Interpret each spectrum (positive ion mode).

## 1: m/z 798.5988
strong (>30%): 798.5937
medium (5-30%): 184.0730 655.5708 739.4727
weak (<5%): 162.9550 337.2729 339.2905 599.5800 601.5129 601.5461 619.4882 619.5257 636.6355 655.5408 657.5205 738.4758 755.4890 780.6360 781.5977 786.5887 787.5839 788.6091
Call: Ion formula probably C45H85NO8P+. Likely class: Glycerophospholipids. Estimated probability 0.82. Observed at 6.8 min.
Peak formulas, by exact mass: m/z 184.0730 C5H15NO4P+; m/z 337.2729 C21H37O3+; m/z 339.2905 C21H39O3+; m/z 619.4882 C38H68O4P+; m/z 619.5257 C39H71O5+; m/z 655.5408 C39H76O5P+; m/z 657.5205 C38H74O6P+; m/z 798.5937 precursor

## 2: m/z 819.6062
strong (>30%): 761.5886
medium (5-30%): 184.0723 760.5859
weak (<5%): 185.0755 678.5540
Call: Probably PC O-40:7, C48H84NO7P, as [M+H]+. What was isolated is the M+1 isotope of that ion. Estimated probability 0.77. Observed at 6.7 min.

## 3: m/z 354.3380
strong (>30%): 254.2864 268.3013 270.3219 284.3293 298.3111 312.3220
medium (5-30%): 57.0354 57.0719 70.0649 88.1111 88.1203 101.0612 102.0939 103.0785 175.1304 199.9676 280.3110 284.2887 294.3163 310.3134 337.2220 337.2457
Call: Ion formula probably C22H44NO2+. A better scan would help confirm this. Observed at 5.1 min.

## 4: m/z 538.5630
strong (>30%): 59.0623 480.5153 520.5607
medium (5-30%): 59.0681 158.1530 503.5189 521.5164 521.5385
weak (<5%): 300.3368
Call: Reads as inorganic or metal-containing ion. Estimated probability 0.80. Observed at 7.9 min.

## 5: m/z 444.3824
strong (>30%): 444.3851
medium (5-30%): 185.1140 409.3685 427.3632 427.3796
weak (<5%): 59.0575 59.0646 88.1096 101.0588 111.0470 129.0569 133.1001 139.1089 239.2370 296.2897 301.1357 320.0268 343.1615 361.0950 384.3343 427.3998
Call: Ion formula probably C29H50NO2+. This ion alone may not settle the call. Estimated probability 0.66. Observed at 4.9 min.
Peak formulas, by exact mass: m/z 101.0588 C5H9O2+; m/z 133.1001 C10H13+; m/z 239.2370 C16H31O+; m/z 409.3685 C29H47N+•; m/z 427.3796 C29H49NO+•; m/z 444.3851 precursor

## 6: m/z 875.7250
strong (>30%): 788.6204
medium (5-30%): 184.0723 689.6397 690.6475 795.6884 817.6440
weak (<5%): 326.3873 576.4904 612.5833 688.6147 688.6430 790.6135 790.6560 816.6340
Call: Tentatively the lipid PC 41:1 (C49H96NO8P, [M+NH4]+). Estimated probability 0.53. Observed at 7.4 min.
Peak formulas, by exact mass: m/z 184.0723 C5H15NO4P+; m/z 690.6475 C41H89NO4P+; m/z 788.6204 C44H87NO8P+ (loss of C5H13N); m/z 795.6884 C45H96O8P+ (loss of C4H4N2); m/z 817.6440 C45H90N2O8P+ (loss of C4H10)

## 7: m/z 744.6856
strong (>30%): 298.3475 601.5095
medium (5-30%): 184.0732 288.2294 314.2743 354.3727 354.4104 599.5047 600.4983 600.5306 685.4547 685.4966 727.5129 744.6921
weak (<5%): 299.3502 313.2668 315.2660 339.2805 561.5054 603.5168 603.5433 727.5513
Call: Ion formula probably C48H90NO4+. Observed at 5.8 min.

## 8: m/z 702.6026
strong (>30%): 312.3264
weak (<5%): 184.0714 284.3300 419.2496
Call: Ion formula probably C44H80NO5+. Estimated probability 0.74. Observed at 4.9 min.
Peak formulas, by exact mass: m/z 312.3264 C20H42NO+

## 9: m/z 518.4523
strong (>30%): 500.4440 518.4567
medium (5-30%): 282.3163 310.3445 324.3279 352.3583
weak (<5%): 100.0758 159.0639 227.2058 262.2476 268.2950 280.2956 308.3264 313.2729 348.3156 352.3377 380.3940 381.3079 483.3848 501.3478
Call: Mass differences fit H2O to 500.4440. Candidate ion formulas, none certain: C28H60N3O5+ 0.15. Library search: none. Observed at 6.5 min.

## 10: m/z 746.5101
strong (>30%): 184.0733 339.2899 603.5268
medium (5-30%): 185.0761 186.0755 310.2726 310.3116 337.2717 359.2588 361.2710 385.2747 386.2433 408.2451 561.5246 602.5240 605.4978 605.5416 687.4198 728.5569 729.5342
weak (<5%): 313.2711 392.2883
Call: Ion formula probably C43H73NO7P+. Estimated probability 0.52. Observed at 6.0 min.
Peak formulas, by exact mass: m/z 184.0733 C5H15NO4P+; m/z 310.2726 C19H36NO2+; m/z 310.3116 C20H40NO+; m/z 337.2717 C21H37O3+; m/z 339.2899 C21H39O3+; m/z 359.2588 C23H35O3+; m/z 361.2710 C23H37O3+; m/z 385.2747 C25H37O3+; m/z 386.2433 C20H37NO4P+; m/z 561.5246 C37H69O3+; m/z 602.5240 C39H70O4+•

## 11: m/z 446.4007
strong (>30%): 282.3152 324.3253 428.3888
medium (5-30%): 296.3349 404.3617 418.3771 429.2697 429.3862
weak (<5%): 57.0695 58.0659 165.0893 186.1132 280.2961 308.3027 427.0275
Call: Mass differences fit H2O to 428.3888. Candidate ion formulas, none certain: C29H52NO2+ 0.88; C26H56NO2S+ 0.12. If right, neutral C29H51NO2, [M+H]+. Under C29H52NO2+: assigned ions: 428.3888 C29H50NO+, 324.3253 C21H42NO+, 282.3152 C19H40N+, 58.0659 C3H8N+. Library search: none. Observed at 5.8 min.

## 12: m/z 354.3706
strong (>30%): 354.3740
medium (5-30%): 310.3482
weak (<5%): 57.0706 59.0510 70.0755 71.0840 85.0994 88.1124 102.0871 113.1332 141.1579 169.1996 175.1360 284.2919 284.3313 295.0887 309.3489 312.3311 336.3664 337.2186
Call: Ion formula probably C23H48NO+. A better scan would help confirm this. Observed at 5.3 min.

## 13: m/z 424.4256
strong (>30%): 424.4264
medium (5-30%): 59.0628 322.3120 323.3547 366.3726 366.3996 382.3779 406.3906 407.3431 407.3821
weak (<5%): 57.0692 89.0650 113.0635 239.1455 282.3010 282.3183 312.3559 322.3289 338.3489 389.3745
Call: Mass differences fit C3H6 to 382.3779. Low-mass fragments fit 57.0692 C4H9+. No confident formula. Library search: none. Observed at 5.4 min.

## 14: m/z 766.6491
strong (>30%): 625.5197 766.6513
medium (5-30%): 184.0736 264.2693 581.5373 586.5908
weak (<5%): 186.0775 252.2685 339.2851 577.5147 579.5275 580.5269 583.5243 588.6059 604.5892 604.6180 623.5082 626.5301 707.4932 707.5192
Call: Ion formula probably C46H88NO7+. A better scan would help confirm this. Observed at 6.8 min.

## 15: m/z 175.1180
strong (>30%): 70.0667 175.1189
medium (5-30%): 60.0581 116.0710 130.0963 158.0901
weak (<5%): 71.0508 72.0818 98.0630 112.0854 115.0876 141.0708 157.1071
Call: Composition C6H15N4O2+; not identified further. A better scan would help confirm this. Observed at 5.3 min.

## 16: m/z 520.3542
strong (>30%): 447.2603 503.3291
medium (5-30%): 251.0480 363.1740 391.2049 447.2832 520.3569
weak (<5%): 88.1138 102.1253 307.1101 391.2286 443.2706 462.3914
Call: Likely formula C30H47O4P ([M+NH4]+, ion C30H51NO4P+). Estimated probability 0.86. Observed at 5.1 min.
Peak formulas, by exact mass: m/z 307.1101 C16H20O4P+; m/z 363.1740 C20H28O4P+; m/z 391.2049 C22H32O4P+; m/z 503.3291 C30H48O4P+ (loss of NH3); m/z 520.3569 precursor
Structure candidates for C30H47O4P [M+NH4]+, most likely first: 0.46 bis(2,4-ditert-butylphenyl) ethyl phosphate, CCOP(=O)(Oc1ccc(C(C)(C)C)cc1C(C)(C)C)Oc1ccc(C(C)(C)C)cc1C(C)(C)C; 0.04 bis(4-nonylphenyl) hydrogen phosphate, CCCCCCCCCc1ccc(OP(=O)(O)Oc2ccc(CCCCCCCCC)cc2)cc1; 0.50 not listed

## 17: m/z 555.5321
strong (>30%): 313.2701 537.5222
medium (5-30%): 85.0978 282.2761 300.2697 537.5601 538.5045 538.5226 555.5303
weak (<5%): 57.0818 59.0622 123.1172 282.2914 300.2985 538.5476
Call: Composition C35H71O4+; not identified further. A better scan would help confirm this. Observed at 7.5 min.

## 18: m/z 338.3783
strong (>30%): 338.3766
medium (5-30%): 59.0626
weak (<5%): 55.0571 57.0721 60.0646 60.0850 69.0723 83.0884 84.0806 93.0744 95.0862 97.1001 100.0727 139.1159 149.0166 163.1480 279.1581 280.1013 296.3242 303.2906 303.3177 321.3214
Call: Low-mass fragments fit 97.1001 C7H13+, 95.0862 C7H11+, 84.0806 C5H10N+. No confident formula. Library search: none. Observed at 5.4 min.

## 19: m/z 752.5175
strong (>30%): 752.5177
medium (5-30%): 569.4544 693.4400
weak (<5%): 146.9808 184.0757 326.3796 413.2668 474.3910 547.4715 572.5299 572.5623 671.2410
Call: Composition C40H76NNaO8P+; not identified further. Likely class: Glycerophospholipids. Estimated probability 0.98. Observed at 5.6 min.
Peak formulas, by exact mass: m/z 146.9808 C2H5NaO4P+; m/z 184.0757 C12H10NO+; m/z 326.3796 C22H48N+; m/z 572.5623 C35H74NO4+; m/z 752.5177 precursor

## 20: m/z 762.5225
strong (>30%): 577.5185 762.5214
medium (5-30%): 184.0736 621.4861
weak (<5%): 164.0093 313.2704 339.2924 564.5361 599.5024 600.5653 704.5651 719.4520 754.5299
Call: Ion formula probably C40H77NO10P+. A better scan would help confirm this. Estimated probability 0.72. Observed at 6.1 min.
Peak formulas, by exact mass: m/z 184.0736 C5H15NO4P+; m/z 577.5185 C37H69O4+; m/z 621.4861 C34H70O7P+; m/z 762.5214 precursor

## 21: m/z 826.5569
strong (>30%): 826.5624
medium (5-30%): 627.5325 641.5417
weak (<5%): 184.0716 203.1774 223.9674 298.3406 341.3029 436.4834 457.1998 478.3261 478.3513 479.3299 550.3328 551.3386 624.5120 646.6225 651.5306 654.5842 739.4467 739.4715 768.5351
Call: Ion formula probably C45H81NO10P+. Estimated probability 0.83. Observed at 6.1 min.
Peak formulas, by exact mass: m/z 184.0716 C9H12O4+•; m/z 341.3029 C21H41O3+; m/z 457.1998 C22H34O8P+; m/z 478.3261 C24H49NO6P+; m/z 627.5325 C41H71O4+; m/z 826.5624 precursor

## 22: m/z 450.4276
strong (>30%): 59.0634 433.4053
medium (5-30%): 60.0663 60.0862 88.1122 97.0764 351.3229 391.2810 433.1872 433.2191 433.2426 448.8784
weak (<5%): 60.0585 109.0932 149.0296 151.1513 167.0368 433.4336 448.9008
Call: Ion formula probably C29H56NO2+. Observed at 5.5 min.

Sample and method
Species: Mus musculus
Sample: material: dorsal root ganglia; strain: C57BL/6; treatment: high-fat diet; time: 24 weeks of age
Title: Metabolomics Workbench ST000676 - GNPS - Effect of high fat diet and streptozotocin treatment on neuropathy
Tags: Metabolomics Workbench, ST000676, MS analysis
